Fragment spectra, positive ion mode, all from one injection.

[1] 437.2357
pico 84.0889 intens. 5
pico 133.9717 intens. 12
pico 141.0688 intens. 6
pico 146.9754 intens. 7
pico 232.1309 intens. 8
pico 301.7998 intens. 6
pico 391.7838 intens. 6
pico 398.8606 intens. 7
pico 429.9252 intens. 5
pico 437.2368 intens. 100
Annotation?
Ion formula C18H38NaO10+; adduct and structure open. This ion alone may not settle the call. RT 159 s.

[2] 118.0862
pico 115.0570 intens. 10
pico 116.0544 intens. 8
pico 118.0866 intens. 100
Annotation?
Best ion formula, uncertain: C5H12NO2+. This scan alone may not settle the call. RT 160 s.

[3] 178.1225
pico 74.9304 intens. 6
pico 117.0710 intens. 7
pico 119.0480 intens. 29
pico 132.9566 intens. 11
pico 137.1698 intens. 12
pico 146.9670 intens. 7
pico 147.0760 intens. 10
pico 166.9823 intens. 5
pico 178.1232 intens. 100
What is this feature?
Best ion formula, uncertain: C11H16NO+. RT 160 s.

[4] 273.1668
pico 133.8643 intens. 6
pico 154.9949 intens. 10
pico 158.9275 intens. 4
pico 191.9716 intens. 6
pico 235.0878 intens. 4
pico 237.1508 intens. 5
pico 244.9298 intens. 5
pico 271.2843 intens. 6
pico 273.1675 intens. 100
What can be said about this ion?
Best ion formula, uncertain: C12H26NaO5+. This scan alone may not settle the call. RT 175 s.

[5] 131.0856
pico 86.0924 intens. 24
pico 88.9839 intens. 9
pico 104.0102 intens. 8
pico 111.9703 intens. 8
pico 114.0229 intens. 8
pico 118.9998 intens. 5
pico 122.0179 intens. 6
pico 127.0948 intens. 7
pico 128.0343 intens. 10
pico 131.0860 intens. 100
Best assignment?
Ion formula C10H11+; adduct and structure open. This scan alone may not settle the call. RT 189 s.

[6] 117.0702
pico 74.9382 intens. 9
pico 91.0538 intens. 10 (C7H7+ (loss of C2H2))
pico 117.0707 intens. 100 (C9H9+ (precursor))
Annotation?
C9H9+; most likely C9H10O as [M+H-H2O]+. No structure assigned. This scan alone may not settle the call. Estimated probability 0.71. RT 221 s.
Possible structures for C9H10O [M+H-H2O]+ (probability): 35% Cinnamic alcohol, OCC=Cc1ccccc1; 3% Indanol, OC1CCc2ccccc21; 3% 1-phenylprop-2-en-1-ol, C=CC(O)c1ccccc1; 59% other

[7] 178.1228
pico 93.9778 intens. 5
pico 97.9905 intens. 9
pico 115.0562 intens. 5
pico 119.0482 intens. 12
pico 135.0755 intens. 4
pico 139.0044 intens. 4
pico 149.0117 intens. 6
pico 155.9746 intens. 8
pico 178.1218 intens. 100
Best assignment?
Best ion formula, uncertain: C11H16NO+. RT 225 s.

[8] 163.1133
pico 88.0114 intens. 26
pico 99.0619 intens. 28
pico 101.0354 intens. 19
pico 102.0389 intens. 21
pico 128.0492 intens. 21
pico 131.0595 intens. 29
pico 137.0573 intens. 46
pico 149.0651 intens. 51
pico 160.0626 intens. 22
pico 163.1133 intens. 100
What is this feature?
No confident formula. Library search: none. RT 238 s.

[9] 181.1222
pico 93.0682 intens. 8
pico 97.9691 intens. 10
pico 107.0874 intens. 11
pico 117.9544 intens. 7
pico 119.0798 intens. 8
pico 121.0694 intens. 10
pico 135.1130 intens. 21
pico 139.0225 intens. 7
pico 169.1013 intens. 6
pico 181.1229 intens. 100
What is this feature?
C11H17O2+; most likely C11H16O2 as [M+H]+. No structure assigned. RT 248 s.

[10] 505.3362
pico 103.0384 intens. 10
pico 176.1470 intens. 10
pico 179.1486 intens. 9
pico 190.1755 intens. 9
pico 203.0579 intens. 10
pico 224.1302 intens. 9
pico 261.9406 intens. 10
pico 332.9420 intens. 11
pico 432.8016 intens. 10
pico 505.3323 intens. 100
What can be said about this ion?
Best ion formula, uncertain: C26H49O9+. This scan alone may not settle the call. RT 262 s.

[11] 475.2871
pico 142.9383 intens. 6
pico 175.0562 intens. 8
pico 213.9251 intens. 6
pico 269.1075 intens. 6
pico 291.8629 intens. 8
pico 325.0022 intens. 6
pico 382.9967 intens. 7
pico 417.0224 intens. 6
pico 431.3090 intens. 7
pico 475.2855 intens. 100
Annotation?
Best ion formula, uncertain: C28H43O4S+. This scan alone may not settle the call. RT 280 s.

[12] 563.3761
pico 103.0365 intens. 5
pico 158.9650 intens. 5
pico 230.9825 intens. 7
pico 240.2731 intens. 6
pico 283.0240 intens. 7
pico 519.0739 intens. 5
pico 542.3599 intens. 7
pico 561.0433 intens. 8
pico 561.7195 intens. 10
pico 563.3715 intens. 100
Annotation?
Best ion formula, uncertain: C27H56NaO10+. This ion alone may not settle the call. RT 281 s.

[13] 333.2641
pico 109.1023 intens. 14
pico 134.1030 intens. 17
pico 178.1348 intens. 18 (C12H18O+•)
pico 183.1407 intens. 33
pico 201.1514 intens. 23
pico 203.1249 intens. 20
pico 209.1509 intens. 13
pico 279.2319 intens. 100 (C18H31O2+ (loss of 3 H2O))
pico 280.2366 intens. 20
pico 297.2408 intens. 40 (C18H33O3+ (loss of 2 H2O))
What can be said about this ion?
Best ion formula, uncertain: C18H37O5+. Estimated probability 0.60. RT 287 s.

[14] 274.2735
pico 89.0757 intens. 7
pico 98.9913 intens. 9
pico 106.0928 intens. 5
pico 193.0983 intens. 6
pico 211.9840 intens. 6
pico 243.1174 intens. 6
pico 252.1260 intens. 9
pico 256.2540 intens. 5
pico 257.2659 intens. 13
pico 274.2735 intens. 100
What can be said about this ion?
Best ion formula, uncertain: C16H36NO2+. RT 289 s.

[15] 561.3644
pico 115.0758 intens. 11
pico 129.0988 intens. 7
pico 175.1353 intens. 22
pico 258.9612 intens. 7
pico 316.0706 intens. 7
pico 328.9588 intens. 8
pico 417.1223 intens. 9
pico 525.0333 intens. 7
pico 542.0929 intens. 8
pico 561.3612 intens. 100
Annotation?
Best ion formula, uncertain: C27H54NaO10+. This ion alone may not settle the call. RT 289 s.

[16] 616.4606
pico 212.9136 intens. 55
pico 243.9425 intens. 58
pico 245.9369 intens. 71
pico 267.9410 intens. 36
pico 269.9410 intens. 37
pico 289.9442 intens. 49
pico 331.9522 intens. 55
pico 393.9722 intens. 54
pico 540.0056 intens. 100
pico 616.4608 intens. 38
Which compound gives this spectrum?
Best ion formula, uncertain: C30H66NO11+. This scan alone may not settle the call. Much of the strong signal is not assigned to this ion. RT 299 s.

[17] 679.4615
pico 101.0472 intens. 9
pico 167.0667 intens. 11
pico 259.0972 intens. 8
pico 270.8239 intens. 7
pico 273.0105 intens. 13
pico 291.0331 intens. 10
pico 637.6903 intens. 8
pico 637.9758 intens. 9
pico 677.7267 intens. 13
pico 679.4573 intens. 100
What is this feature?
Best ion formula, uncertain: C33H68NaO12+. This ion alone may not settle the call. RT 315 s.

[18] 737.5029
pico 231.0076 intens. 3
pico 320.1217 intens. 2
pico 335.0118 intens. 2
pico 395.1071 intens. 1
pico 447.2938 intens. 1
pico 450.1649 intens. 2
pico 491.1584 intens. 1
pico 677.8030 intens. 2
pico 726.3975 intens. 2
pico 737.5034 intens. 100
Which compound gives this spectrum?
Best ion formula, uncertain: C36H74NaO13+. This ion alone may not settle the call. RT 332 s.

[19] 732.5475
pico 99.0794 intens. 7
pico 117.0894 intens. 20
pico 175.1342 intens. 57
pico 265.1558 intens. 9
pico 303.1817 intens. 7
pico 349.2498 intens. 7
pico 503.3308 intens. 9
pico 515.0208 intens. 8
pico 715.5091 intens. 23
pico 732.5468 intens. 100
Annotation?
Best ion formula, uncertain: C36H78NO13+. RT 334 s.

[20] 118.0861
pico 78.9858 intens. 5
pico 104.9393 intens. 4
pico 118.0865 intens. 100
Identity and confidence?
Best ion formula, uncertain: C5H12NO2+. This scan alone may not settle the call. RT 337 s.

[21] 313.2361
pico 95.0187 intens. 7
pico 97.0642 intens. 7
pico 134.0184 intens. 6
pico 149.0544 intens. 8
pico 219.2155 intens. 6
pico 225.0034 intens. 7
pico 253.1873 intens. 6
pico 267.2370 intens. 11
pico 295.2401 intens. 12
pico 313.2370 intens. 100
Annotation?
Best ion formula, uncertain: C18H33O4+. This scan alone may not settle the call. RT 339 s.

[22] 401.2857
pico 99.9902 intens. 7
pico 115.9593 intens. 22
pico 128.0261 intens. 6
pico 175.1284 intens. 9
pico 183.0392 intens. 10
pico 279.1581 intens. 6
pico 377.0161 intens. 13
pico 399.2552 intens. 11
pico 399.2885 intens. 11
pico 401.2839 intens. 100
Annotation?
Best ion formula, uncertain: C20H42NaO6+. This ion alone may not settle the call. RT 340 s.

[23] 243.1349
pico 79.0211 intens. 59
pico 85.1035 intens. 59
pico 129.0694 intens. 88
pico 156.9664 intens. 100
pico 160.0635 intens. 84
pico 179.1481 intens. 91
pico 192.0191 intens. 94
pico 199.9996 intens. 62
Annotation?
Best ion formula, uncertain: C14H20NaO2+. This scan alone may not settle the call. RT 342 s.

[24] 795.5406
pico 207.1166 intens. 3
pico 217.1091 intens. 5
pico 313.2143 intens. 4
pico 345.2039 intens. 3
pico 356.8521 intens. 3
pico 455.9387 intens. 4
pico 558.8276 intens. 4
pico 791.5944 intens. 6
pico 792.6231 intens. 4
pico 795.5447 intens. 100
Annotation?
Best ion formula, uncertain: C39H80NaO14+. This ion alone may not settle the call. RT 348 s.

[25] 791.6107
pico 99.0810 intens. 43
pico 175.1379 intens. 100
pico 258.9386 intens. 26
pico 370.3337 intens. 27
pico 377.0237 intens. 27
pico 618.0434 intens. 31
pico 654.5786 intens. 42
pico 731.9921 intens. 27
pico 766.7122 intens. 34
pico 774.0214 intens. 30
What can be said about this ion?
Small ions: 99.0810 C6H11O+. No confident formula. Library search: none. RT 350 s.

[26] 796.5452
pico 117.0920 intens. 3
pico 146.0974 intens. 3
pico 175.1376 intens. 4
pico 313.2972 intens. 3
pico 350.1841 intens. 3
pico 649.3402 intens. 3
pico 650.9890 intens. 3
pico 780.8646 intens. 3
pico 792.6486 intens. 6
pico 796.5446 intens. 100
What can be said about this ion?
Best ion formula, uncertain: C42H80NNaO9P+. This ion alone may not settle the call. RT 350 s.

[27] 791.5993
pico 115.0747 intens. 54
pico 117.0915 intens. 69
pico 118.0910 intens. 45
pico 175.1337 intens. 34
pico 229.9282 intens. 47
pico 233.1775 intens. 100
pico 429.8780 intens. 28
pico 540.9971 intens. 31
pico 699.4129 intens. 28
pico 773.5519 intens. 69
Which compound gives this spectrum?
Small ions: 117.0915 C6H13O2+. No confident formula. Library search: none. RT 350 s.

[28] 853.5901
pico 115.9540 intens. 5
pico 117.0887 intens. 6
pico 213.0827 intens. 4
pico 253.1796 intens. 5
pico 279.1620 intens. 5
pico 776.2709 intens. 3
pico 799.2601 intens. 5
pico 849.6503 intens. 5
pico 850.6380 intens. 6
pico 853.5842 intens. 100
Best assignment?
Best ion formula, uncertain: C42H86NaO15+. This ion alone may not settle the call. RT 365 s.

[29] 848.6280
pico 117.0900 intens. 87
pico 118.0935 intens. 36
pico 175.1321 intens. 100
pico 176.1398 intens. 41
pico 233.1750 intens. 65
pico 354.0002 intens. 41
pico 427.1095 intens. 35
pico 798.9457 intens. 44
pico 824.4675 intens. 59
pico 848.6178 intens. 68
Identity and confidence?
Best ion formula, uncertain: C42H90NO15+. This scan alone may not settle the call. RT 367 s.

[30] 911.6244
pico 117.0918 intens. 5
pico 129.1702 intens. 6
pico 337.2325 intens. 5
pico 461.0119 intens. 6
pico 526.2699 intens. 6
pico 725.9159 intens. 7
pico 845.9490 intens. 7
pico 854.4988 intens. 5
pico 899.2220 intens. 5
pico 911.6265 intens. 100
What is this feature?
Ion formula C45H92NaO16+; adduct and structure open. This ion alone may not settle the call. RT 380 s.

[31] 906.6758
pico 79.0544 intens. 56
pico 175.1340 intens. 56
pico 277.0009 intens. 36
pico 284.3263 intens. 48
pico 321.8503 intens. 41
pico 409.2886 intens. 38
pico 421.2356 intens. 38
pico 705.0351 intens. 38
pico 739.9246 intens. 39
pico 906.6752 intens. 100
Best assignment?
Best ion formula, uncertain: C45H96NO16+. This scan alone may not settle the call. Much of the strong signal is not assigned to this ion. RT 381 s.

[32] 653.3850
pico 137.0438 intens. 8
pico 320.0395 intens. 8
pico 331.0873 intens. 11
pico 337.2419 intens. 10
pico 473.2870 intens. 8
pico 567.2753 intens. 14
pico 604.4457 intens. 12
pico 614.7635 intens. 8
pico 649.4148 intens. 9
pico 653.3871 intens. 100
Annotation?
Best ion formula, uncertain: C33H58NaO11+. This ion alone may not settle the call. RT 385 s.

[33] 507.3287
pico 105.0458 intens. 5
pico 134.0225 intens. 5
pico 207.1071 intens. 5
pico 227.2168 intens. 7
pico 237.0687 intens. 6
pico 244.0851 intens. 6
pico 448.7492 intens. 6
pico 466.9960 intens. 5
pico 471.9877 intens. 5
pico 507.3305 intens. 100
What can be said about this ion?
Ion formula C27H48NaO7+; adduct and structure open. This scan alone may not settle the call. RT 386 s.

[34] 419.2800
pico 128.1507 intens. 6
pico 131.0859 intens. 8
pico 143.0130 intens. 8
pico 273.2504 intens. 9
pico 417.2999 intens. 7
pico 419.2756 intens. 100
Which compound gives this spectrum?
Best ion formula, uncertain: C25H39O5+. This scan alone may not settle the call. RT 388 s.

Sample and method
Acquired on: maXis
Study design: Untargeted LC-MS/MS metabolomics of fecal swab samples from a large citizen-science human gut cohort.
Run type: blank
Study: AmericanGut3K dataset
Tags: Fecal
